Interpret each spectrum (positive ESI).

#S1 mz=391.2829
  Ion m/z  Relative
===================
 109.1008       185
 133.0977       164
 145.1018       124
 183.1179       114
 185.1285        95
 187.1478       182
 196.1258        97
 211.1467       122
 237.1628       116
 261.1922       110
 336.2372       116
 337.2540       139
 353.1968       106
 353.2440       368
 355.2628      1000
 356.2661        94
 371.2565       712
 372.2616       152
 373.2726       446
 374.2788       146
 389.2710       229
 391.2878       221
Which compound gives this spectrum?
Composition C24H39O4+; not identified further. Eluted at 284 s.

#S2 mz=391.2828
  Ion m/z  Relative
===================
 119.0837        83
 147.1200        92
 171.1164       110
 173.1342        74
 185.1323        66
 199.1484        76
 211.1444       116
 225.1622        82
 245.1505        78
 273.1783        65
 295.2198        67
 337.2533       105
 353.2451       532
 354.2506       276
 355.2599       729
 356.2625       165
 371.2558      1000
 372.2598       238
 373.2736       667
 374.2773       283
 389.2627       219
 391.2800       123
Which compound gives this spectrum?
Composition C24H39O4+; not identified further. Eluted at 285 s.

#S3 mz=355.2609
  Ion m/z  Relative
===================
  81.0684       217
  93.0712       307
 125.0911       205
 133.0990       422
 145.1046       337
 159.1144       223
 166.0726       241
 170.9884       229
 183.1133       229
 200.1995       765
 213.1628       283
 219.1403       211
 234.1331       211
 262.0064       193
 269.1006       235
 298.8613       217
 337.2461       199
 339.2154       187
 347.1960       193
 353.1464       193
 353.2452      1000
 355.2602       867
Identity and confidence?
Best ion formula, uncertain: C24H35O2+. May be an in-source fragment. Eluted at 285 s.

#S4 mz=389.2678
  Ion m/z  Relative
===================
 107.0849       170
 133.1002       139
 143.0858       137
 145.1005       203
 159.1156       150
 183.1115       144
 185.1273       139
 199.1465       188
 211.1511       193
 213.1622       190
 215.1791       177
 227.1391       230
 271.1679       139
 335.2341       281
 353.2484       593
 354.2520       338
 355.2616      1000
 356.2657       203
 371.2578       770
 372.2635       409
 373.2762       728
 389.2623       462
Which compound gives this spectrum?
Composition C24H37O4+; not identified further. Eluted at 286 s.
Peaks:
m/z 389.2623 precursor
m/z 371.2578 C24H35O3+
m/z 353.2484 C24H33O2+
m/z 335.2341 C24H31O+
m/z 271.1679 C18H23O2+
m/z 215.1791 C16H23+
m/z 213.1622 C16H21+
m/z 199.1465 C15H19+
m/z 159.1156 C12H15+
m/z 145.1005 C11H13+
m/z 143.0858 C11H11+
m/z 133.1002 C10H13+
m/z 107.0849 C8H11+

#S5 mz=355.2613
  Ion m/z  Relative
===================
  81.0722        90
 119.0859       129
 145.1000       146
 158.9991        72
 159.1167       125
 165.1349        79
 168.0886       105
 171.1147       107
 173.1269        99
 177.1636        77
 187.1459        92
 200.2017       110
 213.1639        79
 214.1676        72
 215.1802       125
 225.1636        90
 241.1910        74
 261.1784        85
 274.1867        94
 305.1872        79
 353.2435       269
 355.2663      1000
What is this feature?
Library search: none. Tentative formulas, best first: C24H35O2+ (score 0.56, explains 54%). If C24H35O2+: fragment formulas: 225.1636 C17H21+, 215.1802 C16H23+, 213.1639 C16H21+, 187.1459 C14H19+, 177.1636 C13H21+, 171.1147 C13H15+, 159.1167 C12H15+, 145.1000 C11H13+, 119.0859 C9H11+. Eluted at 286 s.

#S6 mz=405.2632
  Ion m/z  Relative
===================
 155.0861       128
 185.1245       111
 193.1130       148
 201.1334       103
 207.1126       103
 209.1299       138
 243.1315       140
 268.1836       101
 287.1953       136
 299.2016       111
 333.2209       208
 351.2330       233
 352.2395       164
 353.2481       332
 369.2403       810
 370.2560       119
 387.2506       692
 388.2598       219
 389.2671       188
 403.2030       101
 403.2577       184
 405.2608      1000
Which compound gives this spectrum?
Likely formula C24H36O5 ([M+H]+, ion C24H37O5+). Eluted at 297 s.

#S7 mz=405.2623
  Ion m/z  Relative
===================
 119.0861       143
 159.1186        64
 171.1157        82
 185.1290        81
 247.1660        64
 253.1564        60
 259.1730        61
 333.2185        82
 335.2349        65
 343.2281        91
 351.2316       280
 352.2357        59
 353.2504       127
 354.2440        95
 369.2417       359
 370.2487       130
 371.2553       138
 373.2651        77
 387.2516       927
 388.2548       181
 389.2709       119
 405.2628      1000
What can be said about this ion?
Likely formula C24H36O5 ([M+H]+, ion C24H37O5+). Eluted at 298 s.
Peaks:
m/z 405.2628 precursor
m/z 387.2516 C24H35O4+
m/z 369.2417 C24H33O3+
m/z 351.2316 C24H31O2+
m/z 333.2185 C24H29O+
m/z 247.1660 C16H23O2+
m/z 171.1157 C13H15+
m/z 119.0861 C9H11+
Structure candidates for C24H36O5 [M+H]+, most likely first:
0.05 3alpha-Hydroxy-1,7-dioxo-5beta-cholan-24-oic Acid, CC(CCC(=O)O)C1CCC2C3C(=O)CC4CC(O)CC(=O)C4(C)C3CCC12C
0.05 CC(CCC(=O)O)C1CCC2C3C(=O)C(O)C4CC(=O)CCC4(C)C3CCC12C
0.90 something else

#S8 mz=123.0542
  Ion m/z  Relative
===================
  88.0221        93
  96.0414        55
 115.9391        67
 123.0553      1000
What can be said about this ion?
Best ion formula, uncertain: C6H7N2O+. Eluted at 298 s.

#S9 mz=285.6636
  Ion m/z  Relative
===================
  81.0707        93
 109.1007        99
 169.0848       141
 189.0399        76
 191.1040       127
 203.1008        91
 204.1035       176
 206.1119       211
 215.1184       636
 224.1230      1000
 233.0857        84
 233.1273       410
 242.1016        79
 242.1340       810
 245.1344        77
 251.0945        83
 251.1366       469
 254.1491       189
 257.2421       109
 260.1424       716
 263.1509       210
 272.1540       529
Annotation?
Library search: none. Formula: undetermined. Small ions: 81.0707 C6H9+. Eluted at 301 s.

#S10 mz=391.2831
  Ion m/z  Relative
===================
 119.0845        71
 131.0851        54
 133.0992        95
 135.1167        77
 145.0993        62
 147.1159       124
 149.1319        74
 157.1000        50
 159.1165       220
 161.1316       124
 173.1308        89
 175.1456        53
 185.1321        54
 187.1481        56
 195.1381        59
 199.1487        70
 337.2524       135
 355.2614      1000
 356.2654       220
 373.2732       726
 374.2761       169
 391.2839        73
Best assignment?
[M+H-H2O]+ of C24H40O5; probably cholic acid, CC(CCC(=O)O)C1CCC2C3C(O)CC4CC(O)CCC4(C)C3CC(O)C12C or a near isomer. Eluted at 302 s.
Peaks:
m/z 391.2839 precursor
m/z 373.2732 C24H37O3+
m/z 355.2614 C24H35O2+
m/z 337.2524 C24H33O+
m/z 199.1487 C15H19+
m/z 195.1381 C12H19O2+
m/z 187.1481 C14H19+
m/z 185.1321 C14H17+
m/z 173.1308 C13H17+
m/z 161.1316 C12H17+
m/z 159.1165 C12H15+
m/z 157.1000 C12H13+
m/z 149.1319 C11H17+
m/z 147.1159 C11H15+
m/z 145.0993 C11H13+
m/z 135.1167 C10H15+
m/z 133.0992 C10H13+
m/z 131.0851 C10H11+
m/z 119.0845 C9H11+
Structure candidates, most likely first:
0.36 cholic acid, CC(CCC(=O)O)C1CCC2C3C(O)CC4CC(O)CCC4(C)C3CC(O)C12C as [M+H-H2O]+
0.04 CC(CCC(=O)O)C1CCC2C3CCC4CC(O)CCC4(C)C34OC4CC12C as [M+H]+
0.04 3beta-Hydroxy-11-oxo-5beta-cholan-24-oic Acid, CC(CCC(=O)O)C1CCC2C3CCC4CC(O)CCC4(C)C3C(=O)CC12C as [M+H]+
0.04 CC(CCC(=O)O)C1CCC2C3C(O)CC4CC(O)CCC4(C)C3C(O)CC12C as [M+H-H2O]+
0.04 3alpha,12alpha,15alpha-Trihydroxy-5beta-cholan-24-oic Acid, CC(CCC(=O)O)C1CC(O)C2C3CCC4CC(O)CCC4(C)C3CC(O)C12C as [M+H-H2O]+
0.48 something else

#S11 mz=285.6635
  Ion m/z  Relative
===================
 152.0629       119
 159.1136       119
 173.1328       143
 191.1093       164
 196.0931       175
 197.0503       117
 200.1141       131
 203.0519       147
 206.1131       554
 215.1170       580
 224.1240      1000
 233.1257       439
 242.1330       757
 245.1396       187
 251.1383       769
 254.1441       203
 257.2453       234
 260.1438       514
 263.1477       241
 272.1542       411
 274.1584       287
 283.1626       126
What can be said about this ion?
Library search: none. Formula: undetermined. Eluted at 303 s.

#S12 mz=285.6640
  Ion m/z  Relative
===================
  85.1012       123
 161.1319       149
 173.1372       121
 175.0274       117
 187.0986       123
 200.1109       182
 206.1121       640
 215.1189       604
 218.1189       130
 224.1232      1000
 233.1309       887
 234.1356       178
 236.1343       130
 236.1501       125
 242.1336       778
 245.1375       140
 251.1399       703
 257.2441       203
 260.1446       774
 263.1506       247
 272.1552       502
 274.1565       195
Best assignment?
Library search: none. Formula: undetermined. Small ions: 85.1012 C6H13+. Eluted at 304 s.

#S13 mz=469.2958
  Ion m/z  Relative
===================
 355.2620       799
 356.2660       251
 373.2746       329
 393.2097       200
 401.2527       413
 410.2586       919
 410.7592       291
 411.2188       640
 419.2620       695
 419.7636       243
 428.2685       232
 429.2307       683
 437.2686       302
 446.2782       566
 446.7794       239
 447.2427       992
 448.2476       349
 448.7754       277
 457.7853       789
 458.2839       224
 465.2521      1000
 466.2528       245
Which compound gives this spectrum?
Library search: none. Formula: undetermined. Losses from the precursor: CH4O to 437.2686. Eluted at 304 s.

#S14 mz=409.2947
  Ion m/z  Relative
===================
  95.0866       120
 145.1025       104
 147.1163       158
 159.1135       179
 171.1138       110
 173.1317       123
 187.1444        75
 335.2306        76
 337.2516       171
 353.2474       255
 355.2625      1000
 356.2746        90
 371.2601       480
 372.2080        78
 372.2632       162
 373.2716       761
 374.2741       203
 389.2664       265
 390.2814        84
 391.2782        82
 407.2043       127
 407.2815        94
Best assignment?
[M+H]+ of C24H40O5; probably Muricholic acid, CC(CCC(=O)O)C1CCC2C3C(O)C(O)C4CC(O)CCC4(C)C3CCC12C or a near isomer. Eluted at 306 s.
Peaks:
m/z 373.2716 C24H37O3+
m/z 355.2625 C24H35O2+
m/z 337.2516 C24H33O+
m/z 173.1317 C13H17+
m/z 147.1163 C11H15+
Structure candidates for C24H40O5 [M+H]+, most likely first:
0.17 Muricholic acid, CC(CCC(=O)O)C1CCC2C3C(O)C(O)C4CC(O)CCC4(C)C3CCC12C
0.04 3alpha,11beta,12beta-Trihydroxy-5beta-cholan-24-oic Acid, CC(CCC(=O)O)C1CCC2C3CCC4CC(O)CCC4(C)C3C(O)C(O)C12C
0.03 3beta,5alpha,6beta-Trihydroxycholan-24-oic Acid, CC(CCC(=O)O)C1CCC2C3CC(O)C4(O)CC(O)CCC4(C)C3CCC12C
0.76 something else

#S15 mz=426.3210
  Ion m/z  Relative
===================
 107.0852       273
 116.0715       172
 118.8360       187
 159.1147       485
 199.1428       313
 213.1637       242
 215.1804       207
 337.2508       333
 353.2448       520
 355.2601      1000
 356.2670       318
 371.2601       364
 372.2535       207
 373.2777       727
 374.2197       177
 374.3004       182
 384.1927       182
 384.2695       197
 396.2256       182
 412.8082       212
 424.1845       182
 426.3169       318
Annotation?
Best ion formula, uncertain: C24H44NO5+. Eluted at 306 s.

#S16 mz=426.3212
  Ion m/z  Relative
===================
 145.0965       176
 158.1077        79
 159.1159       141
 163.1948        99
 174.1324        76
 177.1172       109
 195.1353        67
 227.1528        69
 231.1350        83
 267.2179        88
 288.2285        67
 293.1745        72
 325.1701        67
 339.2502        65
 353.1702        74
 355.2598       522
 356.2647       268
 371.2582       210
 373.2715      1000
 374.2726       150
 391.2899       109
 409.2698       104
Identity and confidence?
[M+NH4]+ of C24H40O5; a weak lead is cholic acid, CC(CCC(=O)O)C1CCC2C3C(O)CC4CC(O)CCC4(C)C3CC(O)C12C or something close to it. Eluted at 307 s.
Peaks:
m/z 373.2715 C24H37O3+
m/z 355.2598 C24H35O2+
m/z 339.2502 C20H35O4+
m/z 231.1350 C15H19O2+
m/z 159.1159 C12H15+
Structure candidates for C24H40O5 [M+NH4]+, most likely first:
0.26 Muricholic acid, CC(CCC(=O)O)C1CCC2C3C(O)C(O)C4CC(O)CCC4(C)C3CCC12C
0.08 1,3,12-Trihydroxycholan-24-oic acid, CC(CCC(=O)O)C1CCC2C3CCC4CC(O)CC(O)C4(C)C3CC(O)C12C
0.08 cholic acid, CC(CCC(=O)O)C1CCC2C3C(O)CC4CC(O)CCC4(C)C3CC(O)C12C
0.04 1beta,3alpha,7alpha-Trihydroxy-5beta-cholan-24-oic Acid, CC(CCC(=O)O)C1CCC2C3C(O)CC4CC(O)CC(O)C4(C)C3CCC12C
0.54 something else

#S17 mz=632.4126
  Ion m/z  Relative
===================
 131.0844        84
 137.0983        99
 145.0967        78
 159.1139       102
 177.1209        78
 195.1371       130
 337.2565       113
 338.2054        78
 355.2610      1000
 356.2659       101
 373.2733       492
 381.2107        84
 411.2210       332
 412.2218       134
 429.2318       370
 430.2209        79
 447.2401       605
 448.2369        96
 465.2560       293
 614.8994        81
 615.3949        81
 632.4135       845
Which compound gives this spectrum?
Best ion formula, uncertain: C36H58NO8+. A better scan would help confirm this. Eluted at 308 s.
Peaks:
m/z 632.4135 precursor
m/z 430.2209 C24H32NO6+
m/z 373.2733 C24H37O3+
m/z 355.2610 C24H35O2+
m/z 337.2565 C17H37O6+
m/z 195.1371 C12H19O2+
m/z 131.0844 C10H11+

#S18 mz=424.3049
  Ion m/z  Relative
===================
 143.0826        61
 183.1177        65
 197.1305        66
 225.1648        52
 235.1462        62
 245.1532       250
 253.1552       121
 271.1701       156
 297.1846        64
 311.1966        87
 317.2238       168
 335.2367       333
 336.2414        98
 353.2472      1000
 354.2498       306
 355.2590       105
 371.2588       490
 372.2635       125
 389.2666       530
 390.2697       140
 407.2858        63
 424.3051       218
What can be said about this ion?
[M+NH4]+ of C24H38O5; probably 7-Ketodeoxycholic acid, CC(CCC(=O)O)C1CCC2C3C(=O)CC4CC(O)CCC4(C)C3CC(O)C12C or a near isomer. Eluted at 310 s.
Peaks:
m/z 424.3051 precursor
m/z 389.2666 C24H37O4+
m/z 371.2588 C24H35O3+
m/z 353.2472 C24H33O2+
m/z 335.2367 C24H31O+
m/z 311.1966 C21H27O2+
m/z 197.1305 C15H17+
Structure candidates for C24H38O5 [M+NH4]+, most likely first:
0.46 7-Ketodeoxycholic acid, CC(CCC(=O)O)C1CCC2C3C(=O)CC4CC(O)CCC4(C)C3CC(O)C12C
0.54 something else

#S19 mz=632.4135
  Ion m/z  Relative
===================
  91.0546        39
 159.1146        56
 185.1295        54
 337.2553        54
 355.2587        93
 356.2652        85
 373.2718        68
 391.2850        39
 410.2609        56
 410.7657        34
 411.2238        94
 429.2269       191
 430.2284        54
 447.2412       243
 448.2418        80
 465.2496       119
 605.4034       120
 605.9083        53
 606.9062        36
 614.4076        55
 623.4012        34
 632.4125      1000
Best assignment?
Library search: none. Formula: undetermined. Losses from the precursor: HCN to 605.4034. Small ions: 91.0546 C7H7+. Often a marker: 91.0546 (benzyl or tropylium); isomers are possible. Eluted at 318 s.

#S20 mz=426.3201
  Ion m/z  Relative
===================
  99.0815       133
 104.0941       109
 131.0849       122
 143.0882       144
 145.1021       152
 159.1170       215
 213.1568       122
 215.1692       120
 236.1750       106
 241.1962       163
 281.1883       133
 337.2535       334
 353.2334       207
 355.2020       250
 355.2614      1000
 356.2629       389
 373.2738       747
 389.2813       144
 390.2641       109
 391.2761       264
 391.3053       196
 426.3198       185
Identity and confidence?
[M+NH4]+ of C24H40O5; a weak lead is cholic acid, CC(CCC(=O)O)C1CCC2C3C(O)CC4CC(O)CCC4(C)C3CC(O)C12C or something close to it. Eluted at 319 s.
Peaks:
m/z 426.3198 precursor
m/z 373.2738 C24H37O3+
m/z 355.2614 C24H35O2+
m/z 353.2334 C20H33O5+
m/z 337.2535 C24H33O+
m/z 159.1170 C12H15+
m/z 131.0849 C10H11+
Structure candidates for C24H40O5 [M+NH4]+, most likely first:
0.30 Muricholic acid, CC(CCC(=O)O)C1CCC2C3C(O)C(O)C4CC(O)CCC4(C)C3CCC12C
0.12 cholic acid, CC(CCC(=O)O)C1CCC2C3C(O)CC4CC(O)CCC4(C)C3CC(O)C12C
0.03 1,3,12-Trihydroxycholan-24-oic acid, CC(CCC(=O)O)C1CCC2C3CCC4CC(O)CC(O)C4(C)C3CC(O)C12C
0.55 something else

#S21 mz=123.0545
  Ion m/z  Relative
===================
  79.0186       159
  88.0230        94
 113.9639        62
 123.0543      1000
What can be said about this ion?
Likely formula C6H6N2O ([M+H]+, ion C6H7N2O+). Eluted at 320 s.
Peaks:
m/z 123.0543 precursor
m/z 79.0186 C5H3O+
Structure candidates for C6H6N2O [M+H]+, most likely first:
0.13 Nicotinamide, NC(=O)c1cccnc1
0.04 Picolinamide, NC(=O)c1ccccn1
0.83 something else

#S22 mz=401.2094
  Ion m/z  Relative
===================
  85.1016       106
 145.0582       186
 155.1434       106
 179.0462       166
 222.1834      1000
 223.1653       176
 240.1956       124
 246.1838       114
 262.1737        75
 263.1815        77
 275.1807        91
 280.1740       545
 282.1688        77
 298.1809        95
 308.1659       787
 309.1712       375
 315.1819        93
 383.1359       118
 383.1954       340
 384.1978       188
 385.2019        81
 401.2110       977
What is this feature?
Likely formula C19H32N2O5S ([M+H]+, ion C19H33N2O5S+). Eluted at 321 s.
Peaks:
m/z 401.2110 precursor
m/z 383.1954 C19H31N2O4S+
m/z 308.1659 C17H26NO2S+
m/z 282.1688 C15H24NO4+
m/z 280.1740 C16H26NOS+
m/z 275.1807 C18H27S+
m/z 263.1815 C17H27S+
m/z 246.1838 C16H24NO+
m/z 240.1956 C14H26NO2+
m/z 223.1653 C9H23N2O4+
m/z 222.1834 C14H24NO+
m/z 179.0462 C5H11N2O3S+
m/z 155.1434 C10H19O+
m/z 85.1016 C6H13+

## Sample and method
Organism: Mus musculus
Mass spectrometer: maXis
Preparation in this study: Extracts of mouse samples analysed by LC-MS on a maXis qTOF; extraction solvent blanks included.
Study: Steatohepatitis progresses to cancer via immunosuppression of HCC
